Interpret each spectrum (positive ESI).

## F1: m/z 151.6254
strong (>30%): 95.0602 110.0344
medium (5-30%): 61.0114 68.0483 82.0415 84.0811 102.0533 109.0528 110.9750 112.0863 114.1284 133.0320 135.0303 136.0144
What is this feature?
No confident match or formula. Retention time: 15 s.

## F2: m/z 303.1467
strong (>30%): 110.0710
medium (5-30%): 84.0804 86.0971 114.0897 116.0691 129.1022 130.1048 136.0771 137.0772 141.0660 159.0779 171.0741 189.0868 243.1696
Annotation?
Fragments with one fitting formula: 141.0660 C6H9N2O2+, 129.1022 C6H13N2O+, 110.0710 C5H8N3+, 86.0971 C5H12N+, 84.0804 C5H10N+. Retention time: 25 s.

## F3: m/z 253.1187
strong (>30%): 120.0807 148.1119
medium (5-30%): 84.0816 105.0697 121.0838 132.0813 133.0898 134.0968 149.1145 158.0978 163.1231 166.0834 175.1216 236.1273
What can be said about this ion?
Best ion formula, uncertain: C12H17N2O4+. Retention time: 45 s.
Fragment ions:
  163.1231 = C10H15N2+
  148.1119 = C10H14N+
  134.0968 = C9H12N+
  132.0813 = C9H10N+
  120.0807 = C8H10N+
  105.0697 = C8H9+
  84.0816 = C5H10N+

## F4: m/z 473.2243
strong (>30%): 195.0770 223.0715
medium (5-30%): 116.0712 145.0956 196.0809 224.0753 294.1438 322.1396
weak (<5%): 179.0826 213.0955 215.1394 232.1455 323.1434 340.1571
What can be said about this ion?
Best ion formula, uncertain: C20H33N4O9+. This ion alone may not settle the call. Retention time: 55 s.
Fragment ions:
  322.1396 = C15H20N3O5+
  294.1438 = C14H20N3O4+
  223.0715 = C10H11N2O4+
  215.1394 = C10H19N2O3+
  195.0770 = C9H11N2O3+
  116.0712 = C5H10NO2+

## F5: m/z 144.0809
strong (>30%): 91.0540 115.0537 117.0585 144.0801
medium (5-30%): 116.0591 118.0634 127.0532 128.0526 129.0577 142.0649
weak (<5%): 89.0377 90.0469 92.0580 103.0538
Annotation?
Ion formula C10H10N+; adduct and structure open. Retention time: 68 s.

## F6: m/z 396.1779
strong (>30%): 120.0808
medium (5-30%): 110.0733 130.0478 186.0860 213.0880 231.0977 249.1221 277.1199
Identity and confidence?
Tentatively Phe-Glu-Thr, CC(O)C(NC(=O)C(CCC(=O)O)NC(=O)C(N)Cc1ccccc1)C(=O)O or a related isomer (C18H25N3O7, [M+H]+). Retention time: 71 s.
Possible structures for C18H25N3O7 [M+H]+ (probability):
  Phe-Glu-Thr, CC(O)C(NC(=O)C(CCC(=O)O)NC(=O)C(N)Cc1ccccc1)C(=O)O, p=0.22
  Glu-Phe-Thr, CC(O)C(NC(=O)C(Cc1ccccc1)NC(=O)C(N)CCC(=O)O)C(=O)O, p=0.20
  not listed, p=0.58
Fragment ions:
  231.0977 = C9H15N2O5+
  213.0880 = C9H13N2O4+
  120.0808 = C8H10N+

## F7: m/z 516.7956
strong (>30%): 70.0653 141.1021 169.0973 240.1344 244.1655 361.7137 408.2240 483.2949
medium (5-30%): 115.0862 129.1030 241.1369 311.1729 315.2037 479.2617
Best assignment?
Fragments with one fitting formula: 169.0973 C8H13N2O2+, 141.1021 C7H13N2O+, 115.0862 C5H11N2O+, 70.0653 C4H8N+. Retention time: 150 s.

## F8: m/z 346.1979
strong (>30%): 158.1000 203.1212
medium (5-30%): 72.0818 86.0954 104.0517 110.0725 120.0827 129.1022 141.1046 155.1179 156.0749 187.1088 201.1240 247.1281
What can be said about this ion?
Ion formula C15H28N3O6+; adduct and structure open. A better scan would help confirm this. Much of the strong signal is not assigned to this ion. Retention time: 153 s.

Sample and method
Species: Acinonyx jubatus
MS platform: maXis
Preparation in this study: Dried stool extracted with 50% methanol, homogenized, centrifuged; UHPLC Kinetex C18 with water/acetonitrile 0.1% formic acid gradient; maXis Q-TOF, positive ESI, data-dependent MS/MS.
Sample: material: feces; health: unhealthy (liver necrosis syndrome or other condition)
Title: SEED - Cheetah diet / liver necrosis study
